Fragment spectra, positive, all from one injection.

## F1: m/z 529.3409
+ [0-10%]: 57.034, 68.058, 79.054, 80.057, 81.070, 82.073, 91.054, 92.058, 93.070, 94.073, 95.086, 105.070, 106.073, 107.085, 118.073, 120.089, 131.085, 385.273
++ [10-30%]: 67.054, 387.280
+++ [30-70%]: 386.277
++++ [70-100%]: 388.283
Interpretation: By mass alone: 93.070 C7H9+, 91.054 C7H7+, 81.070 C6H9+, 79.054 C6H7+, 67.054 C5H7+. RT = 16.1 min

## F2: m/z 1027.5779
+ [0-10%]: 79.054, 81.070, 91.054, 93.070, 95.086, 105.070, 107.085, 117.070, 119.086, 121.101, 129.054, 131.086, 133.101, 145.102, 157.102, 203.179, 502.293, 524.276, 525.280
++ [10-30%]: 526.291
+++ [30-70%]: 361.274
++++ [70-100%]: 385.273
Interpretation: By mass alone: 119.086 C9H11+, 93.070 C7H9+, 91.054 C7H7+, 81.070 C6H9+, 79.054 C6H7+. RT = 16.1 min

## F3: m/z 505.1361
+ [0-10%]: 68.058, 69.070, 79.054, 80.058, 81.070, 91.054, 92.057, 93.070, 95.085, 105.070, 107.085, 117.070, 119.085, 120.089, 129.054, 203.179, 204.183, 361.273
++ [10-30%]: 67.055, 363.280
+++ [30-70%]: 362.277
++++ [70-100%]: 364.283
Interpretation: By mass alone: 119.085 C9H11+, 105.070 C8H9+, 95.085 C7H11+, 93.070 C7H9+, 91.054 C7H7+, 81.070 C6H9+, 79.054 C6H7+, 67.055 C5H7+. RT = 16.2 min

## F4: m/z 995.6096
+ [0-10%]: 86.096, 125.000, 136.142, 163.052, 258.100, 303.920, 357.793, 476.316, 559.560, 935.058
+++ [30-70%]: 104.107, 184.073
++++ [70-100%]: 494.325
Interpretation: By mass alone: 104.107 C5H14NO+, 86.096 C5H12N+. Often a marker: 104.107 (choline); isomers are possible. RT = 16.2 min

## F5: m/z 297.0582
+ [0-10%]: 70.070, 72.081, 74.084, 107.015, 160.955
++ [10-30%]: 148.025 [C5H10NS2+ loss of C4H7NO5]
+++ [30-70%]: 88.022 [C3H6NS+]
++++ [70-100%]: 116.053 [C5H10NS+ loss of C4H7NO5S]
Interpretation: Best ion formula, uncertain: C9H17N2O5S2+. This scan alone may not settle the call. RT = 16.2 min

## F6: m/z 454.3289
+ [0-10%]: 60.081 [C3H10N+], 68.090, 74.928, 125.000 [C2H6O4P+], 209.015, 303.921, 322.227, 392.430
++ [10-30%]: 86.096 [C5H12N+], 184.073 [C5H15NO4P+], 207.767, 313.275 [C19H37O3+ loss of C3H12NO3P]
+++ [30-70%]: 454.328 [C22H49NO6P+ precursor]
++++ [70-100%]: 104.107 [C5H14NO+]
Interpretation: Probably LPC O-14:0, C22H48NO6P, as [M+H]+. RT = 16.3 min

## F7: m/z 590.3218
+ [0-10%]: 55.055, 59.025, 67.054 [C5H7+], 71.073, 79.054 [C6H7+], 81.070 [C6H9+], 91.054 [C7H7+], 93.070 [C7H9+], 95.086, 104.107 [C5H14NO+], 105.070, 107.086, 117.070, 119.086 [C9H11+], 131.086, 208.142, 385.271
++ [10-30%]: 407.256
+++ [30-70%]: 86.096 [C5H12N+], 146.982 [C2H5NaO4P+], 590.322 [C30H50NNaO7P+ precursor]
++++ [70-100%]: 531.248 [C27H41NaO7P+ loss of C3H9N]
Interpretation: Tentatively the lipid LPC 22:6 (C30H50NO7P, [M+Na]+). RT = 16.3 min

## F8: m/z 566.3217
+ [0-10%]: 55.055, 62.922, 67.054 [C5H7+], 71.074, 79.054 [C6H7+], 81.070 [C6H9+], 91.054 [C7H7+], 93.070 [C7H9+], 95.086 [C7H11+], 104.107, 105.070 [C8H9+], 107.086, 119.086, 121.102, 129.055, 133.101, 361.272 [C21H38NaO3+]
++ [10-30%]: 86.096 [C5H12N+], 383.256
+++ [30-70%]: 146.982 [C2H5NaO4P+], 566.321 [C28H50NNaO7P+ precursor]
++++ [70-100%]: 507.249 [C25H41NaO7P+ loss of C3H9N]
Interpretation: Ion C28H50NNaO7P+, likely [M+Na]+ of C28H50NO7P; structure open. RT = 16.3 min

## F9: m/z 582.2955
+ [0-10%]: 71.073, 100.081, 104.107 [C5H14NO+], 150.103, 298.353, 344.188, 399.227, 523.134
+++ [30-70%]: 86.096 [C5H12N+], 162.956 [C2H5KO4P+], 582.296 [C28H50KNO7P+ precursor]
++++ [70-100%]: 523.222 [C25H41KO7P+ loss of C3H9N]
Interpretation: Ion C28H50KNO7P+, likely [M+K]+ of C28H50NO7P; structure open. RT = 16.4 min

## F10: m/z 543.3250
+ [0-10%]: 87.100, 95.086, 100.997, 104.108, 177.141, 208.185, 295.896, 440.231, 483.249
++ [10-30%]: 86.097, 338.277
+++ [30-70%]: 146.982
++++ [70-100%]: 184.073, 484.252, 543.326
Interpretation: Ion formula C26H50NNaO7P+; adduct and structure open. Class: Glycerophospholipids. The selected precursor is its M+1 isotope peak. RT = 16.4 min

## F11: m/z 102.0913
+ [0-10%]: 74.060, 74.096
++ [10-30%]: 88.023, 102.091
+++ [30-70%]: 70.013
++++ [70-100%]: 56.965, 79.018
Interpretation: Best ion formula, uncertain: C5H12NO+. This spectrum alone may not be enough to confirm it. Some main peaks are unassigned, so the spectrum may be mixed. RT = 16.4 min

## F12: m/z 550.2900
+ [0-10%]: 79.054 [C6H7+], 81.070 [C6H9+], 91.054 [C7H7+], 93.070 [C7H9+], 95.086 [C7H11+], 105.070 [C8H9+], 107.086 [C8H11+], 119.086 [C9H11+], 121.101, 131.086, 133.101, 145.101, 145.998 [C2H6NNaO3P+], 195.003, 427.281
++ [10-30%]: 67.054 [C5H7+], 387.289 [C25H39O3+ loss of C2H7NNaO4P], 409.271 [C25H38NaO3+ loss of C2H8NO4P]
+++ [30-70%]: 120.966, 164.008 [C2H8NNaO4P+], 550.290 [C27H46NNaO7P+ precursor]
++++ [70-100%]: 507.248 [C25H41NaO7P+ loss of C2H5N]
Interpretation: Probably LPE 22:5, C27H46NO7P, as [M+Na]+. RT = 16.4 min

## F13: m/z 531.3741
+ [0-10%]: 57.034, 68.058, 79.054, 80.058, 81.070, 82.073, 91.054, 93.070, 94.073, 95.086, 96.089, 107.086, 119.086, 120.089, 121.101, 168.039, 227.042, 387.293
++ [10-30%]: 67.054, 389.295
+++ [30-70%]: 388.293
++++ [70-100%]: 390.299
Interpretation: By mass alone: 95.086 C7H11+, 93.070 C7H9+, 91.054 C7H7+, 81.070 C6H9+, 79.054 C6H7+, 67.054 C5H7+. RT = 16.4 min

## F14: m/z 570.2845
+ [0-10%]: 57.034 [C3H5O+], 67.054 [C5H7+], 79.054 [C6H7+], 81.070 [C6H9+], 86.096 [C5H12N+], 88.039 [C3H6NO2+], 91.054 [C7H7+], 95.086 [C7H11+], 105.070 [C8H9+], 105.111, 117.070, 119.085 [C9H11+], 131.086 [C10H11+], 133.101 [C10H13+], 185.076, 204.788, 364.064
++ [10-30%]: 93.070 [C7H9+], 104.107 [C5H14NO+], 184.074 [C5H15NO4P+], 207.863
++++ [70-100%]: 385.274 [C25H37O3+ loss of C3H8NO6P]
Interpretation: Probably LPS 22:6, C28H44NO9P, as [M+H]+. This scan alone may not settle the call. RT = 16.5 min

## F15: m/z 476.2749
+ [0-10%]: 52.918, 57.034, 69.070, 81.070 [C6H9+], 83.086 [C6H11+], 85.101 [C6H13+], 95.086 [C7H11+], 97.102, 109.101, 123.117, 145.998, 335.258, 340.186, 433.301, 466.540
++ [10-30%]: 57.070 [C4H9+], 71.086 [C5H11+]
+++ [30-70%]: 120.966, 164.008 [C2H8NNaO4P+], 313.274 [C19H37O3+ loss of C2H7NNaO4P], 476.275 [C21H44NNaO7P+ precursor]
++++ [70-100%]: 433.233 [C19H39NaO7P+ loss of C2H5N]
Interpretation: Ion C21H44NNaO7P+, likely [M+Na]+ of C21H44NO7P; structure open. Class: Glycerophospholipids. RT = 16.6 min

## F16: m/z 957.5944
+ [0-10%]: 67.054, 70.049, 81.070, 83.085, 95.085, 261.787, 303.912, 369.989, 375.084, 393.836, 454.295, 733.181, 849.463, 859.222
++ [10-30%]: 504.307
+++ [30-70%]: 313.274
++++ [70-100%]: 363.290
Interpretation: By mass alone: 95.085 C7H11+, 81.070 C6H9+, 67.054 C5H7+. RT = 16.6 min

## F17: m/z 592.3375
+ [0-10%]: 55.055, 67.054 [C5H7+], 71.073, 79.054 [C6H7+], 81.070 [C6H9+], 91.054 [C7H7+], 93.070 [C7H9+], 95.086 [C7H11+], 104.107 [C5H14NO+], 105.070 [C8H9+], 107.085, 117.070, 119.085, 121.101, 131.086, 133.101, 387.289 [C25H39O3+]
++ [10-30%]: 409.272
+++ [30-70%]: 86.096 [C5H12N+], 592.338 [C30H52NNaO7P+ precursor]
++++ [70-100%]: 146.982 [C2H5NaO4P+], 533.264 [C27H43NaO7P+ loss of C3H9N]
Interpretation: Probably LPC 22:5, C30H52NO7P, as [M+Na]+. RT = 16.6 min

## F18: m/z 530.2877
+ [0-10%]: 69.070 [C5H9+], 117.070 [C9H9+], 121.101 [C9H13+], 131.086 [C10H11+], 147.117 [C11H15+], 157.101 [C12H13+], 171.117 [C13H15+]
++ [10-30%]: 67.054 [C5H7+], 79.054 [C6H7+], 81.070 [C6H9+], 91.054 [C7H7+], 93.070 [C7H9+], 95.086 [C7H11+], 105.070 [C8H9+], 119.086 [C9H11+], 133.102 [C10H13+], 157.049 [C7H9O4+], 203.180 [C15H23+], 269.227 [C20H29+]
+++ [30-70%]: 57.034 [C3H5O+]
++++ [70-100%]: 103.039 [C4H7O3+], 389.267
Interpretation: Ion formula C26H45NO8P+; adduct and structure open. Class: Glycerophospholipids. RT = 16.7 min

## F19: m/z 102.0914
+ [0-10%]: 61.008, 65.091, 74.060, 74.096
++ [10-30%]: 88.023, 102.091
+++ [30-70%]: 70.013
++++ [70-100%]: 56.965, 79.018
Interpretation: Best ion formula, uncertain: C5H12NO+. This spectrum alone may not be enough to confirm it. Some main peaks are unassigned, so the spectrum may be mixed. RT = 16.7 min

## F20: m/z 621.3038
+ [0-10%]: 69.070 [C5H9+], 95.086 [C7H11+], 98.984 [H4O4P+], 105.070 [C8H9+], 107.086 [C8H11+], 117.070 [C9H9+], 121.101 [C9H13+], 129.054 [C6H9O3+], 131.085 [C10H11+], 133.101 [C10H13+], 147.117, 171.117 [C13H15+], 203.180 [C15H23+], 287.237 [C20H31O+]
++ [10-30%]: 67.054 [C5H7+], 79.054 [C6H7+], 81.070 [C6H9+], 91.054 [C7H7+], 93.070 [C7H9+], 119.086 [C9H11+], 269.227 [C20H29+]
++++ [70-100%]: 361.274 [C23H37O3+]
Interpretation: Tentatively the lipid LPI 20:4 (C29H49O12P, [M+H]+). RT = 16.8 min

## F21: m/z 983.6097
+ [0-10%]: 69.070 [C5H9+], 79.054, 80.999, 81.070 [C6H9+], 83.086 [C6H11+], 93.070 [C7H9+], 95.086 [C7H11+], 107.086, 109.102, 121.101 [C9H13+], 135.117 [C10H15+], 208.897, 208.917, 271.242, 332.296, 360.721, 480.308 [C23H47NO7P+], 503.297, 584.871
++ [10-30%]: 504.306
++++ [70-100%]: 339.290 [C21H39O3+], 363.289 [C23H39O3+]
Interpretation: Best ion formula, uncertain: C48H93N2O14P2+. This ion alone may not settle the call. RT = 16.9 min

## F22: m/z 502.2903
+ [0-10%]: 51.025, 55.054, 57.034, 57.070 [C4H9+], 67.054 [C5H7+], 69.070 [C5H9+], 71.085, 81.070 [C6H9+], 83.086 [C6H11+], 95.086 [C7H11+], 97.101 [C7H13+], 107.085, 109.101 [C8H13+], 121.101 [C9H13+], 135.117, 145.998, 361.272 [C21H38NaO3+ loss of C2H8NO4P]
+++ [30-70%]: 120.966, 164.008 [C2H8NNaO4P+], 339.290 [C21H39O3+ loss of C2H7NNaO4P]
++++ [70-100%]: 459.249 [C21H41NaO7P+ loss of C2H5N], 502.291 [C23H46NNaO7P+ precursor]
Interpretation: Ion C23H46NNaO7P+, likely [M+Na]+ of C23H46NO7P; structure open. Class: Glycerophospholipids. RT = 16.9 min

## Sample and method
MS platform: Q Exactive HF
Preparation in this study: Untargeted LC-MS on Q Exactive HF with data-dependent acquisition, reversed-phase and HILIC, positive mode.
Study design: Study of how the MYC co-factor Host Cell Factor-1 contributes to MYC-driven gene expression in a B cell lymphoma model using loss and gain of function.
Method: reversed-phase LC, positive mode, DDA
Run type: pooled QC
Data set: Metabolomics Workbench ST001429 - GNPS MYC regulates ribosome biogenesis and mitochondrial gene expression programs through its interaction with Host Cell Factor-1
